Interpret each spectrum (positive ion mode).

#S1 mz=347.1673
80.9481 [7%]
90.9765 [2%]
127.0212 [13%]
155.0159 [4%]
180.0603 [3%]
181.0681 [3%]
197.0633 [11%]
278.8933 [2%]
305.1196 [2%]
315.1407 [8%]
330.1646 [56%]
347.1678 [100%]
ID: Neutral losses: CH4O to 315.1407. Candidate ion formulas, none certain: C20H27O3S+, score 0.43. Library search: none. Observed at 4.0 min.

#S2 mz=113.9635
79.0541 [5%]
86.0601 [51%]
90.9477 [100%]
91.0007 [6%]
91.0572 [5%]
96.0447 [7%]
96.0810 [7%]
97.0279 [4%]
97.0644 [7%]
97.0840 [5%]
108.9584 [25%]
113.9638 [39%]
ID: No confident formula. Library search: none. Observed at 4.3 min.

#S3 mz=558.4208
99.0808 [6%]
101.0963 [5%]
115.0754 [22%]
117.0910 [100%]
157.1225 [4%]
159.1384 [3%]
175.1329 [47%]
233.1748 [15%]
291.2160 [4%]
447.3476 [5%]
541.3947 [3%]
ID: Tentatively PPG (9), CC(O)COC(C)COC(C)COC(C)COC(C)COC(C)COC(C)COC(C)COC(C)CO (C27H56O10, [M+NH4]+). Observed at 4.0 min.
Annotated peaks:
  99.0808 C6H11O+
  101.0963 C6H13O+
  115.0754 C6H11O2+
  117.0910 C6H13O2+
  157.1225 C9H17O2+
  175.1329 C9H19O3+
  233.1748 C12H25O4+
Structure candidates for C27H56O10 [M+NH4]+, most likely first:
  PPG (9), CC(O)COC(C)COC(C)COC(C)COC(C)COC(C)COC(C)COC(C)COC(C)CO (0.67)
  not listed (0.33)

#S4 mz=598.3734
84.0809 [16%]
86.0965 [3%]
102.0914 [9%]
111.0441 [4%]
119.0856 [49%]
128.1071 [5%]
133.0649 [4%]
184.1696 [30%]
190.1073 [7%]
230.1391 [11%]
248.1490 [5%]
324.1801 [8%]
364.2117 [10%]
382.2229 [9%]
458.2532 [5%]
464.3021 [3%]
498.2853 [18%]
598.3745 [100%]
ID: Candidate ion formulas, none certain: C35H52NO7+, score 0.75. Under C35H52NO7+: assigned ions: 498.2853 C29H40NO6+, 464.3021 C26H42NO6+, 458.2532 C26H36NO6+, 382.2229 C20H32NO6+, 364.2117 C20H30NO5+, 324.1801 C17H26NO5+, 248.1490 C11H22NO5+, 230.1391 C11H20NO4+, 190.1073 C8H16NO4+, 184.1696 C11H22NO+, 133.0649 C9H9O+, 119.0856 C9H11+, 111.0441 C6H7O2+. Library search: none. Observed at 4.2 min.

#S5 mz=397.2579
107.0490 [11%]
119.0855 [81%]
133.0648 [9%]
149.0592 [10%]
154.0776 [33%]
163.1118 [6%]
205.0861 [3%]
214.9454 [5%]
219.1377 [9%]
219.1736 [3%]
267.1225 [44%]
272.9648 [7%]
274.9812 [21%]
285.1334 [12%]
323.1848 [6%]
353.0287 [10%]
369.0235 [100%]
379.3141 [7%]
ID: Ion formula C22H37O6+; adduct and structure open. Observed at 4.3 min.
Annotated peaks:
  107.0490 C7H7O+
  119.0855 C9H11+
  133.0648 C9H9O+
  149.0592 C9H9O2+
  154.0776 C12H10+•
  163.1118 C11H15O+
  219.1377 C14H19O2+
  267.1225 C14H19O5+
  285.1334 C14H21O6+
  323.1848 C18H27O5+ loss of C4H10O

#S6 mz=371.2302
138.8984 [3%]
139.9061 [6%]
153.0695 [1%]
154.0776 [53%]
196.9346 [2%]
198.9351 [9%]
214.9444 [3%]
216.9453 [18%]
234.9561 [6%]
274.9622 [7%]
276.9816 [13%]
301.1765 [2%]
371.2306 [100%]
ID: Best ion formula, uncertain: C20H32N2NaO3+. This ion alone may not settle the call. Observed at 4.2 min.

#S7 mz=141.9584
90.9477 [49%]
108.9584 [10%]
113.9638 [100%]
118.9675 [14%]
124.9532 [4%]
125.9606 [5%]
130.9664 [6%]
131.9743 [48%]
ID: Reads as inorganic or metal-containing ion. Observed at 4.2 min.

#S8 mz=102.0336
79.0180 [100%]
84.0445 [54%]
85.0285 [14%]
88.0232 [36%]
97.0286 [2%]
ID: No confident formula. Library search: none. Observed at 4.5 min.

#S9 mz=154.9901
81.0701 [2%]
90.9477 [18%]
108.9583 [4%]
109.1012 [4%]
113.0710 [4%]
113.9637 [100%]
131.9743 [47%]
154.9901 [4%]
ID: Reads as inorganic or metal-containing ion. Observed at 4.1 min.

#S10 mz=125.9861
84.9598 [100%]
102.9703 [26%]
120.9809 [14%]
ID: Likely calcium adduct ion: CaC3H4NO2+. Observed at 4.0 min.

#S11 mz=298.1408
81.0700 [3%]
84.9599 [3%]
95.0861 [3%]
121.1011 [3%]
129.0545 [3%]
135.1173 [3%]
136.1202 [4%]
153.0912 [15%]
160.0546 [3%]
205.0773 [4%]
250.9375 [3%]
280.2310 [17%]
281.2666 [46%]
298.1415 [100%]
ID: Ion formula C16H21NNaO3+; adduct and structure open. This ion alone may not settle the call. Observed at 4.1 min.

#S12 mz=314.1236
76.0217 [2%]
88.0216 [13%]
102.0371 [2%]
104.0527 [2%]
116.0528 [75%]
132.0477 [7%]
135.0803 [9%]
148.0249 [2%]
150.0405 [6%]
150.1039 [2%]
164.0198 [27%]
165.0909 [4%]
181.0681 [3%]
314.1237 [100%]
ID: Candidate ion formulas, none certain: C15H24NO2S2+, score 0.80. If right, neutral C15H23NO2S2, [M+H]+. Under C15H24NO2S2+: fragment formulas: 181.0681 C10H13OS+, 165.0909 C10H13O2+, 164.0198 C5H10NOS2+, 150.0405 C5H12NS2+, 135.0803 C9H11O+, 132.0477 C5H10NOS+, 116.0528 C5H10NS+, 88.0216 C3H6NS+. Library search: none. Observed at 4.1 min.

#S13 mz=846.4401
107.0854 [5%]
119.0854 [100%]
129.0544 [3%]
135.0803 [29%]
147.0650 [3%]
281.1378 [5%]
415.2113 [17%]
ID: Best ion formula, uncertain: C48H64NO12+. This ion alone may not settle the call. Observed at 4.5 min.
Annotated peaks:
  107.0854 C8H11+
  119.0854 C9H11+
  135.0803 C9H11O+
  281.1378 C15H21O5+
  415.2113 C24H31O6+

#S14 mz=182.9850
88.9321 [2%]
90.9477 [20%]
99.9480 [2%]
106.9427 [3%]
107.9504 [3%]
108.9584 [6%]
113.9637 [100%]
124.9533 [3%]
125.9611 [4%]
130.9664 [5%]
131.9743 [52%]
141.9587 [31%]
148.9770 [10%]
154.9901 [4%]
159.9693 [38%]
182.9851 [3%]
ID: Likely iron adduct ion: FeC5H7N2O2+. Observed at 4.1 min.

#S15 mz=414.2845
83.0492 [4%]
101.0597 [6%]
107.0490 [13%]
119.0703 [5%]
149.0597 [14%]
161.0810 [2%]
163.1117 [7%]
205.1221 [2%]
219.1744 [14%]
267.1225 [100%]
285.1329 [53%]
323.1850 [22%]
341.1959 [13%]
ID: Ion formula C22H40NO6+; adduct and structure open. Much of the strong signal is not assigned to this ion. Observed at 4.3 min.

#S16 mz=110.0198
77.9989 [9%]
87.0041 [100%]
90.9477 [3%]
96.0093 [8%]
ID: Likely magnesium adduct ion: MgC2H4N3O+. A better scan would help confirm this. Observed at 4.5 min.

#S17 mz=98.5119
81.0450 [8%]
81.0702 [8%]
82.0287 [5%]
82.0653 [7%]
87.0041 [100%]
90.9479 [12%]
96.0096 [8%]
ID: No confident formula. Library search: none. Observed at 4.4 min.

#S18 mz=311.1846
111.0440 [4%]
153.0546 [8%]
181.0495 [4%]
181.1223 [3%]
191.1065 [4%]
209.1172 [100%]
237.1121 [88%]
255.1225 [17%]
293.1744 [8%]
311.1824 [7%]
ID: Likely formula C17H26O5 ([M+H]+, ion C17H27O5+). Observed at 4.2 min.
Annotated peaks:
  153.0546 C8H9O3+
  181.0495 C9H9O4+
  191.1065 C12H15O2+
  209.1172 C12H17O3+
  237.1121 C13H17O4+ loss of C4H10O
  255.1225 C13H19O5+ loss of C4H8
  293.1744 C17H25O4+ loss of H2O
  311.1824 C17H27O5+ precursor

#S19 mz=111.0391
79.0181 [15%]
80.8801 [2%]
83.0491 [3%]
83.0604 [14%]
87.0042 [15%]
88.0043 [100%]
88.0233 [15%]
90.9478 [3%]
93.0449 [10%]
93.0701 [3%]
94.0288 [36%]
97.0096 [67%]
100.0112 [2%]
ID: No confident formula. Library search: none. Observed at 4.0 min.

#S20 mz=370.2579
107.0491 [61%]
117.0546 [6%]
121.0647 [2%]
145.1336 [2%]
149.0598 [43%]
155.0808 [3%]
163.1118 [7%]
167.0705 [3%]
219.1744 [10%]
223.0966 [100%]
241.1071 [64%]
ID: Ion formula C20H36NO5+; adduct and structure open. Observed at 4.4 min.
Annotated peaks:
  107.0491 C7H7O+
  117.0546 C5H9O3+
  149.0598 C9H9O2+
  163.1118 C11H15O+
  219.1744 C15H23O+
  241.1071 C12H17O5+

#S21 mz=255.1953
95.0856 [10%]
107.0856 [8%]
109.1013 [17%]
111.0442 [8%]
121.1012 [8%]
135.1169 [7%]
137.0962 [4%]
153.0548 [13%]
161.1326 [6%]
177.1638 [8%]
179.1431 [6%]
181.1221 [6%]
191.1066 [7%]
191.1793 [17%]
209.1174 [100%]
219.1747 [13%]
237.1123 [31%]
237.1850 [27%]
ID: Likely formula C15H26O3 ([M+H]+, ion C15H27O3+). Much of the strong signal is not assigned to this ion. Observed at 4.2 min.

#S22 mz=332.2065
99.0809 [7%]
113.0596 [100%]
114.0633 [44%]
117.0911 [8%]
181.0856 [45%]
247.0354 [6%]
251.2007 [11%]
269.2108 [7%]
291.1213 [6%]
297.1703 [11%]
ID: Best ion formula, uncertain: C16H30NO6+. Observed at 4.0 min.
Annotated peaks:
  99.0809 C6H11O+
  113.0596 C6H9O2+
  117.0911 C6H13O2+
  181.0856 C10H13O3+
  297.1703 C16H25O5+ loss of H2O + NH3

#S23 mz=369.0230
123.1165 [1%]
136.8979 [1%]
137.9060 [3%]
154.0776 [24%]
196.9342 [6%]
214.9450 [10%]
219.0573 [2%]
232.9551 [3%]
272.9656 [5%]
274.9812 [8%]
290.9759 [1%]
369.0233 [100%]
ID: Reads as inorganic or metal-containing ion. Observed at 4.3 min.

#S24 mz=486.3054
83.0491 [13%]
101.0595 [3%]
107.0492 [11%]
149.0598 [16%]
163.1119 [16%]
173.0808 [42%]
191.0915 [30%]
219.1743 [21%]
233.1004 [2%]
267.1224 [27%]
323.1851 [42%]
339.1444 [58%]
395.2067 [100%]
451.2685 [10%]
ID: Likely formula C25H40O8 ([M+NH4]+, ion C25H44NO8+). Observed at 4.3 min.
Annotated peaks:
  83.0491 C5H7O+
  107.0492 C7H7O+
  149.0598 C9H9O2+
  163.1119 C11H15O+
  173.0808 C8H13O4+
  191.0915 C8H15O5+
  219.1743 C15H23O+
  267.1224 C14H19O5+
  323.1851 C18H27O5+
  451.2685 C25H39O7+ loss of H2O + NH3

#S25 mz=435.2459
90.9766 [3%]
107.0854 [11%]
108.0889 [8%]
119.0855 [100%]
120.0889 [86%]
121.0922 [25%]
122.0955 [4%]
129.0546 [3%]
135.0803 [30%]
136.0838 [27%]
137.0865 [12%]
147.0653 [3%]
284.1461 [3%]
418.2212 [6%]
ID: Low-mass fragments fit 135.0803 C9H11O+, 119.0855 C9H11+, 107.0854 C8H11+. No confident formula. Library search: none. Observed at 4.5 min.

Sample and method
Organism: Homo sapiens
Acquired on: Q Exactive
Material: tooth powder
Clinical group: no disease reported
Method: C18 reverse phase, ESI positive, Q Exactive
Extract: methanol-water (1:1)
Study: phase2 1000 teeth
Keywords: Teeth, Stains
